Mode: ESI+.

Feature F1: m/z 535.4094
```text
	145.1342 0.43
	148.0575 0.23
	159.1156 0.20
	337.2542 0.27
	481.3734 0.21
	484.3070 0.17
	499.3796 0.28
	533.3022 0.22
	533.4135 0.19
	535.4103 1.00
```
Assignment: Likely formula C31H54N2O5 ([M+H]+, ion C31H55N2O5+). Retention 4.6 min.

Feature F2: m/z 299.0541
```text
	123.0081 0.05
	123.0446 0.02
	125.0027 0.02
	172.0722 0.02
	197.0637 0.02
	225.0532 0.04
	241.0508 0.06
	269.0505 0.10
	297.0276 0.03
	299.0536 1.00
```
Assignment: The ion is C16H11O6+. This scan alone may not settle the call. Retention 4.9 min.

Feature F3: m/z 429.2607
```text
	85.0283 0.26 "C4H5O2+"
	121.0985 0.24
	144.1017 0.18
	185.1323 0.18 "C14H17+"
	213.1654 0.19
	249.1844 0.46 "C16H25O2+"
	373.2711 0.15
	395.2901 0.18
	413.3037 0.32
	429.2628 1.00 "precursor"
```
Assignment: [M+Na]+ of C24H38O5; best candidate, uncertain: 7-Ketodeoxycholic acid, CC(CCC(=O)O)C1CCC2C3C(=O)CC4CC(O)CCC4(C)C3CC(O)C12C. Class: Steroids and steroid derivatives. This scan alone may not settle the call. Estimated probability 0.53. Retention 4.9 min.
Structure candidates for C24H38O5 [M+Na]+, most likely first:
- 7-Ketodeoxycholic acid, CC(CCC(=O)O)C1CCC2C3C(=O)CC4CC(O)CCC4(C)C3CC(O)C12C, p=0.53
- 6beta,12alpha-Dihydroxy-3-oxo-5beta-cholan-24-oic Acid, CC(CCC(=O)O)C1CCC2C3CC(O)C4CC(=O)CCC4(C)C3CC(O)C12C, p=0.06
- CC(CCC(=O)O)C1CCC2C3C(=O)CC4CC(O)CCC4(C)C3C(O)CC12C, p=0.05
- CC(CCC(=O)O)C1CCC2C3C(=O)C(O)C4CC(O)CCC4(C)C3CCC12C, p=0.04
- not listed, p=0.32

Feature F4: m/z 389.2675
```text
	145.1024 0.09
	147.1153 0.08 "C11H15+"
	159.1163 0.11 "C12H15+"
	335.2342 0.20 "C24H31O+ (loss of 3 H2O)"
	353.2468 0.39 "C24H33O2+ (loss of 2 H2O)"
	355.2590 0.27
	371.2566 0.62 "C24H35O3+ (loss of H2O)"
	372.2587 0.13
	373.2757 0.15
	389.2674 1.00 "precursor"
```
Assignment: The ion is C24H37O4+. Class: Steroids and steroid derivatives. This scan alone may not settle the call. Estimated probability 0.98. Retention 4.4 min.
Structure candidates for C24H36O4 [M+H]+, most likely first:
- 3,12-Diketocholanic acid, CC(CCC(=O)O)C1CCC2C3CCC4CC(=O)CCC4(C)C3CC(=O)C12C, p=0.26
- 3beta-Hydroxy-11-oxo-5beta-chol-8-en-24-oic Acid, CC(CCC(=O)O)C1CCC2C3=C(C(=O)CC21C)C1(C)CCC(O)CC1CC3, p=0.04
- 3beta-Hydroxy-7-oxochol-5-en-24-oic Acid, CC(CCC(=O)O)C1CCC2C3C(=O)C=C4CC(O)CCC4(C)C3CCC12C, p=0.04
- 3,7-Diketocholanic acid, CC(CCC(=O)O)C1CCC2C3C(=O)CC4CC(=O)CCC4(C)C3CCC12C, p=0.03
- not listed, p=0.63

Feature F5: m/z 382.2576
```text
	85.0276 0.04 "C4H5O2+"
	161.1293 0.07
	232.1173 0.46 "C10H18NO5+"
	233.1224 0.03
	363.2555 0.06
	365.3173 0.06
	366.3203 0.08
	380.2433 0.05
	380.3008 0.04
	382.2582 1.00 "precursor"
```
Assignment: Tentative composition C21H36NO5+. This scan alone may not settle the call. Estimated probability 0.81. Retention 4.9 min.

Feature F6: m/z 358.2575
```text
	81.0700 0.06 "C6H9+"
	95.0857 0.14 "C7H11+"
	137.1323 0.14 "C10H17+"
	138.1348 0.03
	144.1016 0.03 "C7H14NO2+"
	145.0500 0.04
	155.1424 0.16 "C10H19O+"
	156.1429 0.03
	356.2551 0.13
	358.2568 1.00 "precursor"
```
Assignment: Tentative composition C19H36NO5+. Estimated probability 0.84. Retention 4.5 min.

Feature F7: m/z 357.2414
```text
	157.0974 0.11
	195.1163 0.11 "C15H15+"
	197.1319 0.11 "C15H17+"
	209.1262 0.09
	213.1226 0.21
	321.2218 0.27
	339.2305 0.83 "C23H31O2+ (loss of H2O)"
	340.2365 0.17
	355.2609 0.20
	357.2400 1.00 "precursor"
```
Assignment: Likely formula C23H32O3 ([M+H]+, ion C23H33O3+). Estimated probability 0.71. Retention 4.3 min.
Structure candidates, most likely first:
- beta-Anhydroepidigitoxigenin, CC12CCC3C(CCC4CC(O)CCC43C)C1=CCC2C1=CC(=O)OC1 as [M+H]+, p=0.04
- Digitoxigenin, CC12CCC(O)CC1CCC1C2CCC2(C)C(C3=CC(=O)OC3)CCC12O as [M+H-H2O]+, p=0.03
- CC12CCC3C(CC(O)C4CC(=CCCC(=O)O)CCC43C)C1CCC2=O as [M+H-H2O]+, p=0.03
- not listed, p=0.90

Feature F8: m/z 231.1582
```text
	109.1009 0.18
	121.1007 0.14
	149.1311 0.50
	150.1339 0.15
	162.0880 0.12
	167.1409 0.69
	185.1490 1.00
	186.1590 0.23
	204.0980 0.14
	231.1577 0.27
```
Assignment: Likely formula C12H22O4 ([M+H]+, ion C12H23O4+). Retention 4.4 min.

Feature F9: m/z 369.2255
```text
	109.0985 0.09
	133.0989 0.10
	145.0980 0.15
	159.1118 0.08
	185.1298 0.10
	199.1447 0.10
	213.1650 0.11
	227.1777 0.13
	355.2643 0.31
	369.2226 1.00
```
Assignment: Tentative composition C18H34NaO6+. Another ion of the same compound would help confirm this. Retention 4.3 min.

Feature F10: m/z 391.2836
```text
	135.1169 0.07 "C10H15+"
	147.1161 0.11 "C11H15+"
	159.1164 0.18 "C12H15+"
	161.1320 0.11 "C12H17+"
	337.2506 0.15 "C24H33O+ (loss of 3 H2O)"
	355.2623 1.00 "C24H35O2+ (loss of 2 H2O)"
	356.2650 0.20
	373.2729 0.73 "C24H37O3+ (loss of H2O)"
	374.2760 0.15
	391.2800 0.07 "precursor"
```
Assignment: Likely cholic acid, CC(CCC(=O)O)C1CCC2C3C(O)CC4CC(O)CCC4(C)C3CC(O)C12C or a close isomer (C24H40O5, [M+H-H2O]+). Class: Steroids and steroid derivatives. Estimated probability 0.76. Retention 4.6 min.
Structure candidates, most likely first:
- cholic acid, CC(CCC(=O)O)C1CCC2C3C(O)CC4CC(O)CCC4(C)C3CC(O)C12C as [M+H-H2O]+, p=0.18
- CC(CCC(=O)O)C1CCC2C3CCC4CC(O)CCC4(C)C34OC4CC12C as [M+H]+, p=0.04
- 3beta-Hydroxy-11-oxo-5beta-cholan-24-oic Acid, CC(CCC(=O)O)C1CCC2C3CCC4CC(O)CCC4(C)C3C(=O)CC12C as [M+H]+, p=0.04
- CC(CCC(=O)O)C1CCC2C3C(O)CC4CC(O)CCC4(C)C3C(O)CC12C as [M+H-H2O]+, p=0.04
- 3alpha,12alpha,15alpha-Trihydroxy-5beta-cholan-24-oic Acid, CC(CCC(=O)O)C1CC(O)C2C3CCC4CC(O)CCC4(C)C3CC(O)C12C as [M+H-H2O]+, p=0.04
- not listed, p=0.66

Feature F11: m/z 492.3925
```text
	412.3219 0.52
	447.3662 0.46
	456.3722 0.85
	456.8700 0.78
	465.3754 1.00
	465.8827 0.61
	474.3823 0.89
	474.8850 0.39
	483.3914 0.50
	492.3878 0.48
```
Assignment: Precursor loses H2O to 474.3823, 2 H2O to 456.3722. No confident formula. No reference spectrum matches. Retention 4.3 min.

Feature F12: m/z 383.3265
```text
	85.0284 0.09 "C4H5O2+"
	135.1167 0.06 "C10H15+"
	161.1312 0.05 "C12H17+"
	232.1175 0.51
	330.2816 0.06
	348.2879 0.37 "C22H38NO2+ (loss of H2O + NH3)"
	349.2951 0.08
	365.3154 1.00 "C22H41N2O2+ (loss of H2O)"
	366.3203 0.14
	383.3289 0.28 "precursor"
```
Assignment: Likely formula C22H42N2O3 ([M+H]+, ion C22H43N2O3+). Estimated probability 0.89. Retention 4.8 min.

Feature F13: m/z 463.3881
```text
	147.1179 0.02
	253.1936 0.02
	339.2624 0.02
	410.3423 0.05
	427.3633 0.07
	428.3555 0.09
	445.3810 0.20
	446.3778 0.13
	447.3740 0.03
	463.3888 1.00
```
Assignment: The ion is C28H51N2O3+. Retention 4.6 min.

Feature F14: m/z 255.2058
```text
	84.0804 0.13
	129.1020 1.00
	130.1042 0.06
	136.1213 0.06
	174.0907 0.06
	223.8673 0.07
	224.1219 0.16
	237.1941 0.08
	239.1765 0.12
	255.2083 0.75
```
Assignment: Tentative formulas, best first: C14H27N2O2+, score 0.59. If C14H27N2O2+: fragments: 237.1941 C14H25N2O+, 129.1020 C6H13N2O+, 84.0804 C5H10N+. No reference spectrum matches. Retention 4.7 min.

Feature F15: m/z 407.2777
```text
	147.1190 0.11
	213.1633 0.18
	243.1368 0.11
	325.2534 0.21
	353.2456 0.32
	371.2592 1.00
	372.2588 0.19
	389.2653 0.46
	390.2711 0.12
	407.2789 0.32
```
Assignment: The ion is C24H39O5+. This scan alone may not settle the call. Retention 4.3 min.

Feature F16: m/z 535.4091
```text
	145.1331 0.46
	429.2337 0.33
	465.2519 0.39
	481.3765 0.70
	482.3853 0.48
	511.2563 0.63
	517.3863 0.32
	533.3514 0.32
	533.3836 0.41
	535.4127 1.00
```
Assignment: Precursor loses 3 H2O to 481.3765. By mass alone: 145.1331 C7H17N2O+. No confident formula. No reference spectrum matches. Retention 5.0 min.

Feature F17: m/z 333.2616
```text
	81.0696 0.12 "C6H9+"
	95.0855 0.16 "C7H11+"
	109.0986 0.13
	121.1011 0.12 "C9H13+"
	123.1149 0.11
	261.2204 0.31 "C18H29O+ (loss of H8O4)"
	279.2309 1.00 "C18H31O2+ (loss of 3 H2O)"
	280.2319 0.16
	297.2440 0.59
	298.2415 0.11
```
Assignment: Likely formula C18H36O5 ([M+H]+, ion C18H37O5+). This scan alone may not settle the call. Estimated probability 0.75. Retention 4.4 min.

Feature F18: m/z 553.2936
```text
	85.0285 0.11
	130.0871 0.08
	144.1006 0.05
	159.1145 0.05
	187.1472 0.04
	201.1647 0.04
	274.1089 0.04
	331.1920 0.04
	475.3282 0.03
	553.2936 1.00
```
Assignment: By mass alone: 85.0285 C4H5O2+. No confident formula. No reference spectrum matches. Retention 5.0 min.

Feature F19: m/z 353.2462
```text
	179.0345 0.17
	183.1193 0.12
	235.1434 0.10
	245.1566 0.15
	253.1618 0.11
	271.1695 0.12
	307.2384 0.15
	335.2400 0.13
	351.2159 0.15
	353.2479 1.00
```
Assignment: Tentative composition C24H33O2+. Retention 4.8 min.

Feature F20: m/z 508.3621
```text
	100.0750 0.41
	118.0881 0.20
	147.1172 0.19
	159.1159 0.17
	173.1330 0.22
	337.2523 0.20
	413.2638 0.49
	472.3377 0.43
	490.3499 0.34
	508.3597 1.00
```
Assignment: Tentative composition C29H50NO6+. Retention 4.4 min.

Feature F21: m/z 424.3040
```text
	245.1526 0.16
	271.1689 0.16
	297.1854 0.12
	335.2355 0.31 "C24H31O+ (loss of H11NO4)"
	353.2467 1.00 "C24H33O2+ (loss of H9NO3)"
	354.2513 0.18
	371.2569 0.37 "C24H35O3+ (loss of 2 H2O + NH3)"
	372.2650 0.10 "C24H36O3+•"
	389.2696 0.45
	424.3054 0.16 "precursor"
```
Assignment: Likely 7-Ketodeoxycholic acid, CC(CCC(=O)O)C1CCC2C3C(=O)CC4CC(O)CCC4(C)C3CC(O)C12C or a close isomer (C24H38O5, [M+NH4]+). Class: Steroids and steroid derivatives. Estimated probability 0.85. Retention 4.8 min.
Structure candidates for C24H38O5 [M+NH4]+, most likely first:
- 7-Ketodeoxycholic acid, CC(CCC(=O)O)C1CCC2C3C(=O)CC4CC(O)CCC4(C)C3CC(O)C12C, p=0.43
- not listed, p=0.57

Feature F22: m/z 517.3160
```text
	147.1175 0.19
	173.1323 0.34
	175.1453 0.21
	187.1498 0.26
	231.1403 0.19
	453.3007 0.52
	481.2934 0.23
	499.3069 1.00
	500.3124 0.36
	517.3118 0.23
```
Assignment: Tentative composition C30H45O7+. Retention 5.0 min.

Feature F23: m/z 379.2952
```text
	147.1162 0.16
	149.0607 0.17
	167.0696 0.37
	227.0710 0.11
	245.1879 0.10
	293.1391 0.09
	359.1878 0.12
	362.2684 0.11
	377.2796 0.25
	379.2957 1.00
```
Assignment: Tentative composition C22H39N2O3+. Retention 4.6 min.

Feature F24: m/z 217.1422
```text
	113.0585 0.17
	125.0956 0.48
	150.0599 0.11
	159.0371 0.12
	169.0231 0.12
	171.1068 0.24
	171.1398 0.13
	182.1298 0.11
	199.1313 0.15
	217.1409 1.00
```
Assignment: Precursor loses H2O to 199.1313. By mass alone: 125.0956 C8H13O+. No confident formula. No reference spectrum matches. Retention 4.6 min.

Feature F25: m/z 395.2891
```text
	87.0915 0.06 "C4H11N2+"
	175.0760 0.05
	177.0921 0.05
	273.1817 0.07
	330.2443 0.13
	359.2691 0.20 "C22H35N2O2+ (loss of 2 H2O)"
	360.2510 0.07 "C22H34NO3+ (loss of H2O + NH3)"
	377.2791 0.51 "C22H37N2O3+ (loss of H2O)"
	378.2835 0.05
	395.2898 1.00 "precursor"
```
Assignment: Tentative composition C22H39N2O4+. This scan alone may not settle the call. Estimated probability 0.81. Retention 4.6 min.

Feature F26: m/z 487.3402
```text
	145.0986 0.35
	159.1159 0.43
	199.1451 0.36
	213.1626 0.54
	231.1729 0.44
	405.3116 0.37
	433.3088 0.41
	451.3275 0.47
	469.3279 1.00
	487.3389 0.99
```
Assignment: The ion is C30H47O5+. Retention 4.6 min.

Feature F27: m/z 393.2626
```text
	171.1147 0.12
	231.1348 0.13
	257.1541 0.33
	321.2199 0.44 "C23H29O+ (loss of H8O4)"
	322.2237 0.08
	339.2318 1.00 "C23H31O2+ (loss of 3 H2O)"
	340.2336 0.19
	357.2403 0.51 "C23H33O3+ (loss of 2 H2O)"
	358.2433 0.10
	375.2536 0.23
```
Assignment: The ion is C23H37O5+. This scan alone may not settle the call. Estimated probability 0.96. Retention 4.3 min.
Structure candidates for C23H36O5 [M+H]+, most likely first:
- 20,22-dihydrodigoxigenin, CC12CCC(O)CC1CCC1C2CC(O)C2(C)C(C3COC(=O)C3)CCC12O, p=0.09
- CC(CCC(=O)O)C1CCC2C3CCC4CC(O)CCC4(C)C3C(=O)C(O)C12, p=0.03
- not listed, p=0.88

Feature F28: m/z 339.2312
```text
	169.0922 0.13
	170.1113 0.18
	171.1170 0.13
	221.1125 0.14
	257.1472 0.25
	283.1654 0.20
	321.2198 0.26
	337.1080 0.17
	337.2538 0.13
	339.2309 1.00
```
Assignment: Tentative composition C23H31O2+. Retention 4.3 min.

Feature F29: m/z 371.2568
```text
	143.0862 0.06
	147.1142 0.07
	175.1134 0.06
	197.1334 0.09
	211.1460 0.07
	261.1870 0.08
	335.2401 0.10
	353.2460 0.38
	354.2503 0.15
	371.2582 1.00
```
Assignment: The ion is C24H35O3+. Retention 4.9 min.

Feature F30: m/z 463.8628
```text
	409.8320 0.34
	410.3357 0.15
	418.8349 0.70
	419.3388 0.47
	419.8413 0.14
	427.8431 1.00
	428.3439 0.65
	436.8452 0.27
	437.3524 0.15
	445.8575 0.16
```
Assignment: Precursor loses 3 H2O to 409.8320. No confident formula. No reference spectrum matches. Retention 4.9 min.

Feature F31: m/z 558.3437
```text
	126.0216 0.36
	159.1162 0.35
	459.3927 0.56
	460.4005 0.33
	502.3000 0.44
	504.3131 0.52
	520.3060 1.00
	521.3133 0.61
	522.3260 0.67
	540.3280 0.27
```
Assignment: The ion is C29H52NO7S+. Retention 4.6 min.

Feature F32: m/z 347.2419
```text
	95.0865 0.09
	149.0595 0.08 "C9H9O2+"
	177.1278 0.12
	181.0898 0.07
	265.2158 0.13 "C17H29O2+ (loss of CH6O4)"
	275.1985 0.29 "C18H27O2+ (loss of H8O4)"
	293.2104 1.00 "C18H29O3+ (loss of 3 H2O)"
	294.2135 0.13
	311.2229 0.71
	312.2229 0.14
```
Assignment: Likely formula C18H34O6 ([M+H]+, ion C18H35O6+). Class: Fatty Acyls. This scan alone may not settle the call. Estimated probability 0.93. Retention 4.3 min.
Structure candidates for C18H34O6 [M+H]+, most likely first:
- Phloionic acid, O=C(O)CCCCCCCC(O)C(O)CCCCCCCC(=O)O, p=0.42
- 13-(2,3-dihydroxycyclopentyl)-6,7-dihydroxytridecanoic acid, O=C(O)CCCCC(O)C(O)CCCCCCC1CCC(O)C1O, p=0.03
- not listed, p=0.55

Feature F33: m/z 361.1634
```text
	121.0626 0.07
	123.0436 0.32 "C7H7O2+"
	135.0787 0.08
	137.0596 0.08 "C8H9O2+"
	149.0587 1.00 "C9H9O2+"
	154.0606 0.09
	167.0696 0.62 "C9H11O3+"
	168.0712 0.09
	180.0759 0.22
	195.1012 0.13 "C11H15O3+"
```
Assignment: Likely formula C20H24O6 ([M+H]+, ion C20H25O6+). Estimated probability 0.84. Retention 4.6 min.

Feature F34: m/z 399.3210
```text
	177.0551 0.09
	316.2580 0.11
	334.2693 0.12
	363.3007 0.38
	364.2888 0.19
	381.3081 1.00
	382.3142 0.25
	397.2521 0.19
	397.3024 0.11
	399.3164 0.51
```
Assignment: Precursor loses 2 H2O to 363.3007. Tentative formulas, best first: C22H43N2O4+, score 0.96. Top candidate: [M+H]+ of C22H42N2O4. If C22H43N2O4+: assigned ions: 381.3081 C22H41N2O3+, 363.3007 C22H39N2O2+. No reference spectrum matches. Retention 4.7 min.

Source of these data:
Organism or sample type: Mus musculus
Instrument: maXis
Treatment: saline, Streptococcus
Material: feces
Title: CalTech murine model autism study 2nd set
